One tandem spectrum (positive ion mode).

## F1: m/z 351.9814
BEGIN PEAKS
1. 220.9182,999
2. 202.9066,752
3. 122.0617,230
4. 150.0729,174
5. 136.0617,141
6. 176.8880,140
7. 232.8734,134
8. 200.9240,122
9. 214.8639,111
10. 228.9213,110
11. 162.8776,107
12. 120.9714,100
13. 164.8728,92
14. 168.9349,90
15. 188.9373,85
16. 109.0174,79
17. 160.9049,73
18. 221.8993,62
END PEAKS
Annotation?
Reads as inorganic or metal-containing ion. RT = 336 s

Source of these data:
Listed for the study as a whole: Human, Rat, Mouse, Monkey
Mass spectrometer: 6530 QTOF/MS
Time: 4 h
Material: liver microsomes
Study: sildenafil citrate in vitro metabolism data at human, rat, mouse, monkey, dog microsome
